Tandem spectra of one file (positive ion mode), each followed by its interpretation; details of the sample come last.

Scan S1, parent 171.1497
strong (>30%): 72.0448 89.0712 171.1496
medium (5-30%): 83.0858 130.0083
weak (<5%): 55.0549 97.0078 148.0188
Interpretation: [M+H]+ of C9H18N2O; best candidate, uncertain: 3-Cyclohexyl-1,1-dimethylurea, CN(C)C(=O)NC1CCCCC1. Elutes at 4.0 min.
Peak formulas, by exact mass: 55.0549 = C4H7+ (C5H12N2O lost); 72.0448 = C3H6NO+ (C6H13N lost); 83.0858 = C6H11+ (C3H8N2O lost); 89.0712 = C3H9N2O+ (C6H10 lost); 171.1496 = C9H19N2O+ (precursor)
Candidates for C9H18N2O [M+H]+, with the chance of each: 50% 3-Cyclohexyl-1,1-dimethylurea, CN(C)C(=O)NC1CCCCC1; 50% other

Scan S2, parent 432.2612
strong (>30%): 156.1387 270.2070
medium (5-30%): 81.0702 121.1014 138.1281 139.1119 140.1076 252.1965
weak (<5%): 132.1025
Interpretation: Best ion formula, uncertain: C21H38NO8+. Elutes at 5.3 min.
Peak formulas, by exact mass: 81.0702 = C6H9+; 121.1014 = C9H13+; 132.1025 = C6H14NO2+; 138.1281 = C9H16N+; 139.1119 = C9H15O+; 140.1076 = C8H14NO+; 156.1387 = C9H18NO+; 252.1965 = C15H26NO2+ (C6H12O6 lost); 270.2070 = C15H28NO3+ (C6H10O5 lost)

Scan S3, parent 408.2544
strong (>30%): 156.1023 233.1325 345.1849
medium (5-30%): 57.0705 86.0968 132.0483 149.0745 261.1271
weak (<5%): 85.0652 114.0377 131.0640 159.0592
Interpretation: Ranked ion formulas (unconfirmed): C26H34NO3+, score 0.71. The first would be C26H33NO3 as [M+H]+. If C26H34NO3+: fragment formulas: 345.1849 C24H25O2+, 261.1271 C19H17O+, 233.1325 C18H17+, 156.1023 C8H14NO2+, 86.0968 C5H12N+, 85.0652 C5H9O+, 57.0705 C4H9+. Elutes at 5.3 min.

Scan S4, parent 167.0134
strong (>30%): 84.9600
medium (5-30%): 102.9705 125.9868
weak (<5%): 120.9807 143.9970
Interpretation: Reads as inorganic or metal-containing ion. Elutes at 6.1 min.

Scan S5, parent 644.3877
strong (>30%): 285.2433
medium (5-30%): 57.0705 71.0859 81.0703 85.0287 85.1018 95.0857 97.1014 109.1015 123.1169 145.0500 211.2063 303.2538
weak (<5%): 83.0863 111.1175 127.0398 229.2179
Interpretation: Best ion formula, uncertain: C29H58NO14+. Elutes at 8.6 min.
Peak formulas, by exact mass: 57.0705 = C4H9+; 71.0859 = C5H11+; 81.0703 = C6H9+; 83.0863 = C6H11+; 85.0287 = C4H5O2+; 85.1018 = C6H13+; 95.0857 = C7H11+; 97.1014 = C7H13+; 109.1015 = C8H13+; 111.1175 = C8H15+; 123.1169 = C9H15+; 127.0398 = C6H7O3+; 145.0500 = C6H9O4+; 211.2063 = C14H27O+; 285.2433 = C17H33O3+; 303.2538 = C17H35O4+

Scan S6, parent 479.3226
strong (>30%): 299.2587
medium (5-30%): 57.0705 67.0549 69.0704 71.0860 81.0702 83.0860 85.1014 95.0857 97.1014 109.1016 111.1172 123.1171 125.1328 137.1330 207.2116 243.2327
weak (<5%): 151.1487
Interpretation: Probably MGMG 15:0, C24H46O9, as [M+H]+. Elutes at 8.9 min.
Peak formulas, by exact mass: 57.0705 = C4H9+; 67.0549 = C5H7+; 69.0704 = C5H9+; 71.0860 = C5H11+; 81.0702 = C6H9+; 83.0860 = C6H11+; 85.1014 = C6H13+; 95.0857 = C7H11+; 97.1014 = C7H13+; 109.1016 = C8H13+; 111.1172 = C8H15+; 123.1171 = C9H15+; 125.1328 = C9H17+; 137.1330 = C10H17+; 151.1487 = C11H19+; 207.2116 = C15H27+; 243.2327 = C15H31O2+; 299.2587 = C18H35O3+ (C6H12O6 lost)

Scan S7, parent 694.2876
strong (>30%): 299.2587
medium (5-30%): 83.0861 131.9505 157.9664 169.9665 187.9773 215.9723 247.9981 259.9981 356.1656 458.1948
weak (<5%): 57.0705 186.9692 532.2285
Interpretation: No confident match or formula. Elutes at 8.9 min.

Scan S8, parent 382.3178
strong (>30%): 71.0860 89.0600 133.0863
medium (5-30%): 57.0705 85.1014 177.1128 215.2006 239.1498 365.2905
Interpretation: [M+NH4]+ of C19H40O6; a weak lead is 3,6,9,12,15-Pentaoxatetracosan-1-ol, CCCCCCCCCOCCOCCOCCOCCOCCO or something close to it. Elutes at 9.1 min.
Peak formulas, by exact mass: 57.0705 = C4H9+; 71.0860 = C5H11+; 85.1014 = C6H13+; 89.0600 = C4H9O2+; 133.0863 = C6H13O3+; 177.1128 = C8H17O4+; 239.1498 = C10H23O6+ (C9H21N lost); 365.2905 = C19H41O6+ (NH3 lost)
Candidates for C19H40O6 [M+NH4]+, with the chance of each: 37% 3,6,9,12,15-Pentaoxatetracosan-1-ol, CCCCCCCCCOCCOCCOCCOCCOCCO; 7% CCC(C)CCCCCOCCOCCOCCOCCOCCO; 7% CCCCCCC(C)COCCOCCOCCOCCOCCO; 5% CCCC(C)CCCCOCCOCCOCCOCCOCCO; 5% CCCCCC(C)CCOCCOCCOCCOCCOCCO; 39% other

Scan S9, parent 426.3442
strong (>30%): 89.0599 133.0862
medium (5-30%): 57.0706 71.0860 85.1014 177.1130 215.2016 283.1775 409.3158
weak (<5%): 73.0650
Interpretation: [M+NH4]+ of C21H44O7; a weak lead is CCCCCCCCCOCCOCCOCCOCCOCCOCCO or something close to it. Likely class: Organooxygen compounds. Elutes at 9.1 min.
Peak formulas, by exact mass: 57.0706 = C4H9+; 71.0860 = C5H11+; 73.0650 = C4H9O+; 85.1014 = C6H13+; 89.0599 = C4H9O2+; 133.0862 = C6H13O3+; 177.1130 = C8H17O4+; 215.2016 = C13H27O2+; 409.3158 = C21H45O7+ (NH3 lost)
Candidates for C21H44O7 [M+NH4]+, with the chance of each: 37% CCCCCCCCCOCCOCCOCCOCCOCCOCCO; 4% CC(C)CCCCCCOCCOCCOCCOCCOCCOCCO (in silico); 59% other

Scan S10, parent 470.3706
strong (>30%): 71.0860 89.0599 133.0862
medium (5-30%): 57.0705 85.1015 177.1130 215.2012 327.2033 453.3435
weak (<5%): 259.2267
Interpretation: [M+NH4]+ of C23H48O8; a weak lead is CCCCCCCCCOCCOCCOCCOCCOCCOCCOCCO or something close to it. Likely class: Organooxygen compounds. Elutes at 9.1 min.
Peak formulas, by exact mass: 57.0705 = C4H9+; 71.0860 = C5H11+; 85.1015 = C6H13+; 89.0599 = C4H9O2+; 133.0862 = C6H13O3+; 177.1130 = C8H17O4+; 215.2012 = C13H27O2+; 327.2033 = C14H31O8+ (C9H21N lost); 453.3435 = C23H49O8+ (NH3 lost)
Candidates for C23H48O8 [M+NH4]+, with the chance of each: 41% CCCCCCCCCOCCOCCOCCOCCOCCOCCOCCO; 3% CCC(C)CCCCCOCCOCCOCCOCCOCCOCCOCCO (in silico); 3% CC(C)CCCCCCOCCOCCOCCOCCOCCOCCOCCO (in silico); 53% other

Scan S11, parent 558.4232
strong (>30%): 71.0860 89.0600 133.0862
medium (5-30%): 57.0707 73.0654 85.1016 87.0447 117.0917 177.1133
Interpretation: [M+NH4]+ of C27H56O10; best candidate, uncertain: CCCCCCCCCOCCOCCOCCOCCOCCOCCOCCOCCOCCO. Likely class: Organooxygen compounds. Elutes at 9.1 min.
Peak formulas, by exact mass: 57.0707 = C4H9+; 71.0860 = C5H11+; 73.0654 = C4H9O+; 85.1016 = C6H13+; 87.0447 = C4H7O2+; 89.0600 = C4H9O2+; 117.0917 = C6H13O2+; 133.0862 = C6H13O3+; 177.1133 = C8H17O4+
Candidates for C27H56O10 [M+NH4]+, with the chance of each: 55% CCCCCCCCCOCCOCCOCCOCCOCCOCCOCCOCCOCCO; 45% other

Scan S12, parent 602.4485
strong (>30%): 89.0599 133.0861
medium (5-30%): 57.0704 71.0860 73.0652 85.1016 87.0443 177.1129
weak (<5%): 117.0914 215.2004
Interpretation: [M+NH4]+ of C29H60O11; best candidate, uncertain: CCCCCCCCCOCCOCCOCCOCCOCCOCCOCCOCCOCCOCCO. Likely class: Organooxygen compounds. Elutes at 9.2 min.
Peak formulas, by exact mass: 57.0704 = C4H9+; 71.0860 = C5H11+; 73.0652 = C4H9O+; 85.1016 = C6H13+; 87.0443 = C4H7O2+; 89.0599 = C4H9O2+; 117.0914 = C6H13O2+; 133.0861 = C6H13O3+; 177.1129 = C8H17O4+; 215.2004 = C13H27O2+
Candidates for C29H60O11 [M+NH4]+, with the chance of each: 60% CCCCCCCCCOCCOCCOCCOCCOCCOCCOCCOCCOCCOCCO; 40% other

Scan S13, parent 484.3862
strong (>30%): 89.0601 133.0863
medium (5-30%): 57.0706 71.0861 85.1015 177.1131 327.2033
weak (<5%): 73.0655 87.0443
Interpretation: [M+NH4]+ of C24H50O8; a weak lead is CCCCCCCCCCOCCOCCOCCOCCOCCOCCOCCO or something close to it. Likely class: Organooxygen compounds. Elutes at 9.8 min.
Peak formulas, by exact mass: 57.0706 = C4H9+; 71.0861 = C5H11+; 73.0655 = C4H9O+; 85.1015 = C6H13+; 87.0443 = C4H7O2+; 89.0601 = C4H9O2+; 133.0863 = C6H13O3+; 177.1131 = C8H17O4+; 327.2033 = C14H31O8+ (C10H23N lost)
Candidates for C24H50O8 [M+NH4]+, with the chance of each: 68% CCCCCCCCCCOCCOCCOCCOCCOCCOCCOCCO; 32% other

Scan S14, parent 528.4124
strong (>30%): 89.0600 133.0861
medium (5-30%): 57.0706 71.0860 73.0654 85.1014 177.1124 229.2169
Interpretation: Likely CCCCCCCCCCOCCOCCOCCOCCOCCOCCOCCOCCO or a close isomer (C26H54O9, [M+NH4]+). Elutes at 9.8 min.
Peak formulas, by exact mass: 57.0706 = C4H9+; 71.0860 = C5H11+; 73.0654 = C4H9O+; 85.1014 = C6H13+; 89.0600 = C4H9O2+; 133.0861 = C6H13O3+; 177.1124 = C8H17O4+; 229.2169 = C14H29O2+
Candidates for C26H54O9 [M+NH4]+, with the chance of each: 71% CCCCCCCCCCOCCOCCOCCOCCOCCOCCOCCOCCO; 29% other

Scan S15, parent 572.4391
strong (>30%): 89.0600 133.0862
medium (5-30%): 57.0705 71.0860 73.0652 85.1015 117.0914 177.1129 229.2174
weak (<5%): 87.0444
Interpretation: [M+NH4]+ of C28H58O10; a weak lead is CCCCCCCCCCOCCOCCOCCOCCOCCOCCOCCOCCOCCO or something close to it. Likely class: Organooxygen compounds. Elutes at 9.8 min.
Peak formulas, by exact mass: 57.0705 = C4H9+; 71.0860 = C5H11+; 73.0652 = C4H9O+; 85.1015 = C6H13+; 87.0444 = C4H7O2+; 89.0600 = C4H9O2+; 117.0914 = C6H13O2+; 133.0862 = C6H13O3+; 177.1129 = C8H17O4+; 229.2174 = C14H29O2+
Candidates for C28H58O10 [M+NH4]+, with the chance of each: 54% CCCCCCCCCCOCCOCCOCCOCCOCCOCCOCCOCCOCCO; 4% CC(C)CCCCCCCOCCOCCOCCOCCOCCOCCOCCOCCOCCO; 42% other

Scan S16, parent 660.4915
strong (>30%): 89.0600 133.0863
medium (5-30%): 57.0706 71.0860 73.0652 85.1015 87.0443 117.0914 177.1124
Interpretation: [M+NH4]+ of C32H66O12; a weak lead is CCCCCCCCCCOCCOCCOCCOCCOCCOCCOCCOCCOCCOCCOCCO or something close to it. Likely class: Organooxygen compounds. Elutes at 9.8 min.
Peak formulas, by exact mass: 57.0706 = C4H9+; 71.0860 = C5H11+; 73.0652 = C4H9O+; 85.1015 = C6H13+; 87.0443 = C4H7O2+; 89.0600 = C4H9O2+; 117.0914 = C6H13O2+; 133.0863 = C6H13O3+; 177.1124 = C8H17O4+
Candidates for C32H66O12 [M+NH4]+, with the chance of each: 61% CCCCCCCCCCOCCOCCOCCOCCOCCOCCOCCOCCOCCOCCOCCO; 39% other

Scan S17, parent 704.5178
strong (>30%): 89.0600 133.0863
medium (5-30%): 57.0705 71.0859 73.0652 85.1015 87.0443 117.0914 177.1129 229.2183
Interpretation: [M+NH4]+ of C34H70O13; a weak lead is CCCCCCCCCCOCCOCCOCCOCCOCCOCCOCCOCCOCCOCCOCCOCCO or something close to it. Likely class: Organooxygen compounds. Elutes at 9.8 min.
Peak formulas, by exact mass: 57.0705 = C4H9+; 71.0859 = C5H11+; 73.0652 = C4H9O+; 85.1015 = C6H13+; 87.0443 = C4H7O2+; 89.0600 = C4H9O2+; 117.0914 = C6H13O2+; 133.0863 = C6H13O3+; 177.1129 = C8H17O4+
Candidates for C34H70O13 [M+NH4]+, with the chance of each: 58% CCCCCCCCCCOCCOCCOCCOCCOCCOCCOCCOCCOCCOCCOCCOCCO; 42% other

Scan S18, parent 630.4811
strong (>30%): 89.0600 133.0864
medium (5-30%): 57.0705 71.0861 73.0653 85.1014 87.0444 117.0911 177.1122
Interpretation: [M+NH4]+ of C31H64O11; a weak lead is CCCCCCCCCCCOCCOCCOCCOCCOCCOCCOCCOCCOCCOCCO or something close to it. Likely class: Organooxygen compounds. Elutes at 10.2 min.
Peak formulas, by exact mass: 57.0705 = C4H9+; 71.0861 = C5H11+; 73.0653 = C4H9O+; 85.1014 = C6H13+; 87.0444 = C4H7O2+; 89.0600 = C4H9O2+; 117.0911 = C6H13O2+; 133.0864 = C6H13O3+; 177.1122 = C8H17O4+
Candidates for C31H64O11 [M+NH4]+, with the chance of each: 61% CCCCCCCCCCCOCCOCCOCCOCCOCCOCCOCCOCCOCCOCCO; 39% other

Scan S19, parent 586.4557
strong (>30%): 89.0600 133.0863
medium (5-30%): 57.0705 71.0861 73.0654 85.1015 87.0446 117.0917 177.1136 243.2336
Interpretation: [M+NH4]+ of C29H60O10; a weak lead is CCCCCCCCCCCOCCOCCOCCOCCOCCOCCOCCOCCOCCO or something close to it. Likely class: Organooxygen compounds. Elutes at 10.2 min.
Peak formulas, by exact mass: 57.0705 = C4H9+; 71.0861 = C5H11+; 73.0654 = C4H9O+; 85.1015 = C6H13+; 87.0446 = C4H7O2+; 89.0600 = C4H9O2+; 117.0917 = C6H13O2+; 133.0863 = C6H13O3+
Candidates for C29H60O10 [M+NH4]+, with the chance of each: 61% CCCCCCCCCCCOCCOCCOCCOCCOCCOCCOCCOCCOCCO; 39% other

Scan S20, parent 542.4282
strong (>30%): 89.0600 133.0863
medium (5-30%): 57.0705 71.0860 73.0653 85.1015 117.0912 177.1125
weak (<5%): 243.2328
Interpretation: [M+NH4]+ of C27H56O9; a weak lead is CCCCCCCCCCCOCCOCCOCCOCCOCCOCCOCCOCCO or something close to it. Likely class: Organooxygen compounds. Elutes at 10.2 min.
Peak formulas, by exact mass: 57.0705 = C4H9+; 71.0860 = C5H11+; 73.0653 = C4H9O+; 85.1015 = C6H13+; 89.0600 = C4H9O2+; 117.0912 = C6H13O2+; 133.0863 = C6H13O3+; 177.1125 = C8H17O4+; 243.2328 = C15H31O2+
Candidates for C27H56O9 [M+NH4]+, with the chance of each: 60% CCCCCCCCCCCOCCOCCOCCOCCOCCOCCOCCOCCO; 40% other

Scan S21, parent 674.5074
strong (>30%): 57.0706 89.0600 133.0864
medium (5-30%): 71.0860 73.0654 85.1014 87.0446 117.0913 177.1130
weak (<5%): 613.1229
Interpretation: [M+NH4]+ of C33H68O12; a weak lead is CCCCCCCCCCCOCCOCCOCCOCCOCCOCCOCCOCCOCCOCCOCCO or something close to it. Likely class: Organooxygen compounds. Elutes at 10.2 min.
Peak formulas, by exact mass: 57.0706 = C4H9+; 71.0860 = C5H11+; 73.0654 = C4H9O+; 85.1014 = C6H13+; 87.0446 = C4H7O2+; 89.0600 = C4H9O2+; 117.0913 = C6H13O2+; 133.0864 = C6H13O3+; 177.1130 = C8H17O4+
Candidates for C33H68O12 [M+NH4]+, with the chance of each: 66% CCCCCCCCCCCOCCOCCOCCOCCOCCOCCOCCOCCOCCOCCOCCO; 34% other

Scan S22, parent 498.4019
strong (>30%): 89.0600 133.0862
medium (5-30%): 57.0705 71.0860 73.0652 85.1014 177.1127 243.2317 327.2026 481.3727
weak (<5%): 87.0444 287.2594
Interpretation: [M+NH4]+ of C25H52O8; a weak lead is CCCCCCCCCCCOCCOCCOCCOCCOCCOCCOCCO or something close to it. Likely class: Organooxygen compounds. Elutes at 10.2 min.
Peak formulas, by exact mass: 57.0705 = C4H9+; 71.0860 = C5H11+; 73.0652 = C4H9O+; 85.1014 = C6H13+; 87.0444 = C4H7O2+; 89.0600 = C4H9O2+; 133.0862 = C6H13O3+; 177.1127 = C8H17O4+; 243.2317 = C15H31O2+; 327.2026 = C14H31O8+ (C11H25N lost); 481.3727 = C25H53O8+ (NH3 lost)
Candidates for C25H52O8 [M+NH4]+, with the chance of each: 70% CCCCCCCCCCCOCCOCCOCCOCCOCCOCCOCCO; 30% other

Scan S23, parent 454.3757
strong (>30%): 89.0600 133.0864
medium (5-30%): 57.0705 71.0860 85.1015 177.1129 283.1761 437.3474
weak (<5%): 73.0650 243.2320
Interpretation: [M+NH4]+ of C23H48O7; a weak lead is CCCCCCCCCCCOCCOCCOCCOCCOCCOCCO or something close to it. Likely class: Organooxygen compounds. Elutes at 10.2 min.
Peak formulas, by exact mass: 57.0705 = C4H9+; 71.0860 = C5H11+; 73.0650 = C4H9O+; 85.1015 = C6H13+; 89.0600 = C4H9O2+; 133.0864 = C6H13O3+; 177.1129 = C8H17O4+; 243.2320 = C15H31O2+; 283.1761 = C12H27O7+ (C11H25N lost); 437.3474 = C23H49O7+ (NH3 lost)
Candidates for C23H48O7 [M+NH4]+, with the chance of each: 67% CCCCCCCCCCCOCCOCCOCCOCCOCCOCCO; 33% other

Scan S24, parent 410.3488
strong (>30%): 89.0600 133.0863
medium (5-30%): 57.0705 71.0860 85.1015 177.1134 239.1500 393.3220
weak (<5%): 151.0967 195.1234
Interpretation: [M+NH4]+ of C21H44O6; a weak lead is 2-[2-[2-[2-(2-undecoxyethoxy)ethoxy]ethoxy]ethoxy]ethanol, CCCCCCCCCCCOCCOCCOCCOCCOCCO or something close to it. Likely class: Organooxygen compounds. Elutes at 10.3 min.
Peak formulas, by exact mass: 57.0705 = C4H9+; 71.0860 = C5H11+; 85.1015 = C6H13+; 151.0967 = C6H15O4+; 195.1234 = C8H19O5+; 239.1500 = C10H23O6+ (C11H25N lost); 393.3220 = C21H45O6+ (NH3 lost)
Candidates for C21H44O6 [M+NH4]+, with the chance of each: 58% 2-[2-[2-[2-(2-undecoxyethoxy)ethoxy]ethoxy]ethoxy]ethanol, CCCCCCCCCCCOCCOCCOCCOCCOCCO; 6% CC(C)CCCCCCCCOCCOCCOCCOCCOCCO; 5% CCCCCCCC(C)CCOCCOCCOCCOCCOCCO; 5% CCC(C)CCCCCCCOCCOCCOCCOCCOCCO; 26% other

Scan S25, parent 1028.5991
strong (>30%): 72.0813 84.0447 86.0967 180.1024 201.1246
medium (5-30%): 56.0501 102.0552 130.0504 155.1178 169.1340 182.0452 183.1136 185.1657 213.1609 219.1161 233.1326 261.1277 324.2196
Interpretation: Not annotated. Elutes at 10.3 min.

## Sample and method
MS platform: Q Exactive
Sample: medium: PDB; run type: medium control
Title: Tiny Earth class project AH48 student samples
Tags: Tiny Earth, AH 48, student experiment
Repository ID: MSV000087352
